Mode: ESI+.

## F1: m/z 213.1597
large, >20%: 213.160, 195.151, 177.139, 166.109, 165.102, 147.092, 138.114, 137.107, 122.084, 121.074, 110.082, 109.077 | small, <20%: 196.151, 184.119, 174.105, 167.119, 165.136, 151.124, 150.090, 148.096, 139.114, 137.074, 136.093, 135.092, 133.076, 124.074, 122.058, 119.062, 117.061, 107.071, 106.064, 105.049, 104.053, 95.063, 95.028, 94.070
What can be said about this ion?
Ion C11H21N2O2+, likely [M+H]+ of C11H20N2O2; structure open. Class: Azoles. Confidence 0.95. Elutes at 1.2 min.
Peaks:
m/z 213.160 C11H21N2O2+ precursor
m/z 177.139 C11H17N2+ (loss of 2 H2O)
m/z 166.109 C9H14N2O+•
m/z 165.102 C9H13N2O+ (loss of C2H8O)
m/z 150.090 C9H12NO+ (loss of C2H9NO)
m/z 147.092 C9H11N2+ (loss of C2H10O2)
m/z 137.107 C8H13N2+ (loss of C3H8O2)
m/z 135.092 C8H11N2+ (loss of C3H10O2)
m/z 133.076 C8H9N2+ (loss of C3H12O2)
m/z 122.084 C7H10N2+•
m/z 109.077 C6H9N2+
m/z 106.064 C7H8N+

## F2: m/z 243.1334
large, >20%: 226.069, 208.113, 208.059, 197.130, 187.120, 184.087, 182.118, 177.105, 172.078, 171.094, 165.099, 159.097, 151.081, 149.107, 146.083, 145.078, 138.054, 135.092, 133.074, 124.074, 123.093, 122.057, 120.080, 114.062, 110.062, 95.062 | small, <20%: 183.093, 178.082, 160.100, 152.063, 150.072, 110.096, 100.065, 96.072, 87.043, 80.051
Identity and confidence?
Best ion formula, uncertain: C11H19N2O4+. Elutes at 1.3 min.

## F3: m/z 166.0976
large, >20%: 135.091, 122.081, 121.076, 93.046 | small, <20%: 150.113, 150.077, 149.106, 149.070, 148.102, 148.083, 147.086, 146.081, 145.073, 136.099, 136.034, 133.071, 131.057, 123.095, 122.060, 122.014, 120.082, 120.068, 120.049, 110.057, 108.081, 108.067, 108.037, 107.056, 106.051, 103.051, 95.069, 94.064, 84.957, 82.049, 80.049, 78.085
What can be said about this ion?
Ion C8H12N3O+, likely [M+H]+ of C8H11N3O; structure open. Confidence 0.82. Elutes at 1.4 min.
Peaks:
m/z 149.070 C8H9N2O+ (loss of NH3)
m/z 122.060 C7H8NO+ (loss of CH4N2)
m/z 121.076 C7H9N2+ (loss of CH3NO)
m/z 120.068 C7H8N2+•
m/z 108.081 C7H10N+ (loss of CH2N2O)
m/z 94.064 C6H8N+ (loss of C2H4N2O)
m/z 93.046 C5H5N2+ (loss of C3H7NO)
m/z 80.049 C5H6N+ (loss of C3H6N2O)

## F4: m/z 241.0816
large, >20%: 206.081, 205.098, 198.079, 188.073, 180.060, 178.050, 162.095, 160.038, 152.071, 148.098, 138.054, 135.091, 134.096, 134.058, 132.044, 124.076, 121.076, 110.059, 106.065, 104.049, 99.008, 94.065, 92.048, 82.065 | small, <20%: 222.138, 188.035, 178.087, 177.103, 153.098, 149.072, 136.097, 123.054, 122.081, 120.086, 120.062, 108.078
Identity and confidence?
Best ion formula, uncertain: C10H13N2O5+. Confidence 0.79. Elutes at 1.4 min.
Peaks:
m/z 188.035 C10H6NO3+ (loss of 2 H2O + NH3)
m/z 178.050 C9H8NO3+ (loss of CH5NO2)
m/z 160.038 C9H6NO2+ (loss of CH7NO3)
m/z 152.071 C8H10NO2+ (loss of C2H3NO3)
m/z 149.072 C8H9N2O+ (loss of C2H4O4)
m/z 138.054 C7H8NO2+
m/z 135.091 C8H11N2+
m/z 134.096 C9H12N+
m/z 132.044 C8H6NO+
m/z 124.076 C7H10NO+
m/z 121.076 C7H9N2+
m/z 110.059 C6H8NO+
m/z 106.065 C7H8N+
m/z 104.049 C7H6N+
m/z 99.008 C4H3O3+
m/z 94.065 C6H8N+
m/z 82.065 C5H8N+

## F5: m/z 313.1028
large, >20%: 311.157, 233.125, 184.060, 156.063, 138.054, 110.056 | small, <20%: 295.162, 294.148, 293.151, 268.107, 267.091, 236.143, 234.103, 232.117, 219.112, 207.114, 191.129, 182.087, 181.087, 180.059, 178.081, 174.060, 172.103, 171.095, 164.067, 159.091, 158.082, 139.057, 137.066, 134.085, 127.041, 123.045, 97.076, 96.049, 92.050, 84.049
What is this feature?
Best ion formula, uncertain: C13H17N2O7+. Elutes at 1.4 min.

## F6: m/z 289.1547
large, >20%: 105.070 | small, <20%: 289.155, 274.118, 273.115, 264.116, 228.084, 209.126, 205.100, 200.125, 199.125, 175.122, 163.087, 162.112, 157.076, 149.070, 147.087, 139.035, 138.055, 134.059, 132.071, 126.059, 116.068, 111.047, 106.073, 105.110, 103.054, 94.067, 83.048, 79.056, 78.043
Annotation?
Ion C16H21N2O3+, likely [M+H]+ of C16H20N2O3; structure open. A better scan would help confirm this. Confidence 0.76. Elutes at 1.4 min.
Peaks:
m/z 289.155 C16H21N2O3+ precursor
m/z 162.112 C7H16NO3+
m/z 105.070 C8H9+
m/z 103.054 C8H7+

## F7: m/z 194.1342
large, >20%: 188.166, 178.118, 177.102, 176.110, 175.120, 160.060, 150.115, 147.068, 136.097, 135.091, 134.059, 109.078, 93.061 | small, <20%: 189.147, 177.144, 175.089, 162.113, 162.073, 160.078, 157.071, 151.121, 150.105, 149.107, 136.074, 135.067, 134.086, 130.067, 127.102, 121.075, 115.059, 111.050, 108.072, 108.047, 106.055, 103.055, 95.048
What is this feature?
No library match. No confident formula. Elutes at 1.5 min.

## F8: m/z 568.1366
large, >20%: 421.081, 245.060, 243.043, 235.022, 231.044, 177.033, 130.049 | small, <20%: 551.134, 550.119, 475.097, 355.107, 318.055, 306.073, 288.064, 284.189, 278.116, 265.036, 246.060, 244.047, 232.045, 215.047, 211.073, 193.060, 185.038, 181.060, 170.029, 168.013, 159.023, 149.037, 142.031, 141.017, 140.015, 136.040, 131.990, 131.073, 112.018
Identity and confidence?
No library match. Candidate ion formulas, none certain: C21H32NO13P2+ (score 0.27, explains 100%). Elutes at 1.7 min.

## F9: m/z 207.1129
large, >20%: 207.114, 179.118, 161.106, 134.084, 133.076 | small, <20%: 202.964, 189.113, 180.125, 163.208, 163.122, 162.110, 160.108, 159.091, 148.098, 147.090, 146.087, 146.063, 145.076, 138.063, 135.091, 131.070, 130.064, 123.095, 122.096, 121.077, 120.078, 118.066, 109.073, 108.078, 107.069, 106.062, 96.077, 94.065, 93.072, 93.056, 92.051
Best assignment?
Ion C11H15N2O2+, likely [M+H]+ of C11H14N2O2; structure open. A better scan would help confirm this. Confidence 0.77. Elutes at 1.8 min.
Peaks:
m/z 207.114 C11H15N2O2+ precursor
m/z 179.118 C10H15N2O+ (loss of CO)
m/z 163.122 C10H15N2+ (loss of CO2)
m/z 159.091 C10H11N2+ (loss of CH4O2)
m/z 145.076 C9H9N2+ (loss of C2H6O2)
m/z 135.091 C8H11N2+ (loss of C3H4O2)
m/z 134.084 C8H10N2+•
m/z 133.076 C8H9N2+ (loss of C3H6O2)
m/z 130.064 C9H8N+ (loss of C2H7NO2)
m/z 122.096 C8H12N+ (loss of C3H3NO2)
m/z 94.065 C6H8N+
m/z 93.056 C6H7N+•

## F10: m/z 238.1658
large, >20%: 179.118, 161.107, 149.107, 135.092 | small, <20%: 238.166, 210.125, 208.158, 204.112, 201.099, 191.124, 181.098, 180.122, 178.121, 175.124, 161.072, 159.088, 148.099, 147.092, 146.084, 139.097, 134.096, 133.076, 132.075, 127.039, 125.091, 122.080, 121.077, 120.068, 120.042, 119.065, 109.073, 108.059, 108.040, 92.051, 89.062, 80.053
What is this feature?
[M+H]+ of C11H19N5O, probably Argvalin, CC(C)c1ncc(CCCN=C(N)N)[nH]c1=O. Confidence 0.71. Elutes at 1.9 min.
Peaks:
m/z 238.166 C11H20N5O+ precursor
m/z 179.118 C10H15N2O+ (*CCCc1cnc(C(C)C)c(=O)[nH]1)
m/z 178.121 C9H14N4+•
m/z 161.107 C10H13N2+ (loss of CH7N3O)
m/z 149.107 C9H13N2+ (loss of C2H7N3O)
m/z 148.099 C9H12N2+•
m/z 147.092 C9H11N2+ (loss of C2H9N3O)
m/z 139.097 C6H11N4+ (loss of C5H9NO)
m/z 135.092 C8H11N2+
m/z 134.096 C9H12N+
m/z 133.076 C8H9N2+
m/z 121.077 C7H9N2+
m/z 120.068 C7H8N2+•
m/z 92.051 C6H6N+
Structure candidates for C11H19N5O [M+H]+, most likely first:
Argvalin, CC(C)c1ncc(CCCN=C(N)N)[nH]c1=O 71%
none of these 29%

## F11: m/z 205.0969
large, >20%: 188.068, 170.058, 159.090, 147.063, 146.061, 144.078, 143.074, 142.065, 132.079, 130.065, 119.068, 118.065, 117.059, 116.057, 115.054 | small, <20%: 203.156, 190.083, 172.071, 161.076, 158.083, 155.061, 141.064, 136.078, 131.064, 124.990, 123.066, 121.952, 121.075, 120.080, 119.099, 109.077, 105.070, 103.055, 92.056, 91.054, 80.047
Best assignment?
Tentatively Tryptophan, NC(Cc1c[nH]c2ccccc12)C(=O)O (C11H12N2O2, [M+H]+). Class: Indoles and derivatives. Confidence 0.68. Elutes at 2.1 min.
Peaks:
m/z 158.083 C10H10N2+•
m/z 155.061 C10H7N2+ (loss of CH6O2)
m/z 146.061 C9H8NO+ (loss of C2H5NO)
m/z 143.074 C10H9N+•
m/z 142.065 C10H8N+ (loss of CH5NO2)
m/z 130.065 C9H8N+ (loss of C2H5NO2)
m/z 121.075 C7H9N2+ (loss of C4H4O2)
m/z 120.080 C8H10N+ (loss of C3H3NO2)
m/z 118.065 C8H8N+ (loss of C3H5NO2)
m/z 115.054 C9H7+ (loss of C2H6N2O2)
m/z 109.077 C6H9N2+ (loss of C5H4O2)
m/z 105.070 C8H9+
m/z 103.055 C8H7+
m/z 91.054 C7H7+
Structure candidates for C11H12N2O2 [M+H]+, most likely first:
Tryptophan, NC(Cc1c[nH]c2ccccc12)C(=O)O 68%
none of these 32%

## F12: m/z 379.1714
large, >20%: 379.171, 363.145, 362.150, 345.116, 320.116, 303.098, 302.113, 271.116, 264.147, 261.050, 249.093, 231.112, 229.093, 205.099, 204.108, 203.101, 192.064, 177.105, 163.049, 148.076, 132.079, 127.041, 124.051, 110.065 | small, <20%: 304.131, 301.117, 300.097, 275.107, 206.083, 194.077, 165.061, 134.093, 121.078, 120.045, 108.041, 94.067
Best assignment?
Ion C16H23N6O5+, likely [M+H]+ of C16H22N6O5; structure open. A better scan would help confirm this. Confidence 0.71. Elutes at 2.1 min.
Peaks:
m/z 379.171 C16H23N6O5+ precursor
m/z 304.131 C15H18N3O4+ (loss of CH5N3O)
m/z 302.113 C15H16N3O4+ (loss of CH7N3O)
m/z 300.097 C15H14N3O4+ (loss of CH9N3O)
m/z 261.050 C12H9N2O5+
m/z 249.093 C6H13N6O5+
m/z 231.112 C13H15N2O2+
m/z 229.093 C8H13N4O4+
m/z 206.083 C14H10N2+•
m/z 204.108 C6H14N5O3+
m/z 194.077 C5H12N3O5+
m/z 192.064 C8H8N4O2+•
m/z 163.049 C6H5N5O+•
m/z 148.076 C9H10NO+
m/z 134.093 C4H12N3O2+
m/z 127.041 C9H5N+•
m/z 124.051 C5H6N3O+
m/z 120.045 C7H6NO+

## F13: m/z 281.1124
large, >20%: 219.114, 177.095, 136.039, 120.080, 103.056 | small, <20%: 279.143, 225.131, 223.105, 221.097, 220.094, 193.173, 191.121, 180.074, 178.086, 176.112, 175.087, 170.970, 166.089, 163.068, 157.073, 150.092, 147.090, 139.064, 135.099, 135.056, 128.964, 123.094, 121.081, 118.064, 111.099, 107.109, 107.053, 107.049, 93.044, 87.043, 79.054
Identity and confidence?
Best ion formula, uncertain: C13H17N2O5+. A better scan would help confirm this. Elutes at 2.3 min.

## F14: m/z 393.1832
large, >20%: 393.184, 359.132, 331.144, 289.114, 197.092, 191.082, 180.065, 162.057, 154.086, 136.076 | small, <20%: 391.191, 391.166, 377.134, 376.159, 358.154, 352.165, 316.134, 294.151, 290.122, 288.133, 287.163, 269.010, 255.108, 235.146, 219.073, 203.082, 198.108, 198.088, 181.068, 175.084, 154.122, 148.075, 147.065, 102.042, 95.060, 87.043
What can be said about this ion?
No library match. No confident formula. Low-mass fragments fit 95.060 C5H7N2+, 87.043 C4H7O2+. Elutes at 2.4 min.

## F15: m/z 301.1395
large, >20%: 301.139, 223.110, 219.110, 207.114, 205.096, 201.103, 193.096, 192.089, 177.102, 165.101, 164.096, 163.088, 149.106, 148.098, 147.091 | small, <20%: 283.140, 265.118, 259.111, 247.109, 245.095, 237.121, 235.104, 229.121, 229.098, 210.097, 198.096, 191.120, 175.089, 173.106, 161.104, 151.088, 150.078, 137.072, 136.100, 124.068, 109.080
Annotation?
Best ion formula, uncertain: C13H21N2O6+. A better scan would help confirm this. Confidence 0.80. Elutes at 2.4 min.
Peaks:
m/z 301.139 C13H21N2O6+ precursor
m/z 265.118 C13H17N2O4+ (loss of 2 H2O)
m/z 247.109 C13H15N2O3+ (loss of 3 H2O)
m/z 229.098 C13H13N2O2+ (loss of H8O4)
m/z 210.097 C7H16NO6+ (loss of C6H5N)
m/z 207.114 C11H15N2O2+ (loss of C2H6O4)
m/z 205.096 C11H13N2O2+ (loss of C2H8O4)
m/z 201.103 C12H13N2O+
m/z 198.096 C6H16NO6+
m/z 193.096 C10H13N2O2+
m/z 192.089 C10H12N2O2+•
m/z 177.102 C10H13N2O+
m/z 173.106 C11H13N2+
m/z 163.088 C9H11N2O+
m/z 150.078 C8H10N2O+•
m/z 149.106 C9H13N2+
m/z 147.091 C9H11N2+
m/z 137.072 C7H9N2O+
m/z 136.100 C8H12N2+•

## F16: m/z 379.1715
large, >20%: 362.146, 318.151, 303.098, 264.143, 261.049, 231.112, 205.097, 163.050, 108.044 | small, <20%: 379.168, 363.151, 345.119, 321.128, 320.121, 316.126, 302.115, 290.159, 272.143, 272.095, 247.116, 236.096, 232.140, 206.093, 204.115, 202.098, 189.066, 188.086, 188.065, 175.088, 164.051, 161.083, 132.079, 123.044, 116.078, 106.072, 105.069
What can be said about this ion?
Ion C16H23N6O5+, likely [M+H]+ of C16H22N6O5; structure open. Confidence 0.77. Elutes at 2.5 min.
Peaks:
m/z 379.168 C16H23N6O5+ precursor
m/z 362.146 C16H20N5O5+ (loss of NH3)
m/z 320.121 C13H16N6O4+•
m/z 302.115 C15H16N3O4+ (loss of CH7N3O)
m/z 247.116 C7H15N6O4+
m/z 232.140 C8H18N5O3+
m/z 231.112 C13H15N2O2+
m/z 206.093 C10H12N3O2+
m/z 205.097 C11H13N2O2+
m/z 202.098 C11H12N3O+
m/z 189.066 C10H9N2O2+
m/z 175.088 C10H11N2O+
m/z 163.050 C8H7N2O2+
m/z 161.083 C8H9N4+
m/z 123.044 C7H7O2+
m/z 108.044 C6H6NO+
m/z 105.069 C8H9+

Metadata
Sample origin: Solanum tuberosum
MS platform: maXis Impact
Sample: flesh color: White; material: potato tuber; treatment: Chips; method: C18 reversed-phase, positive polarity, maXis Impact; strain: Atlantic
Dataset: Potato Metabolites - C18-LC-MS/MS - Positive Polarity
Keywords: Potato metabolites
MassIVE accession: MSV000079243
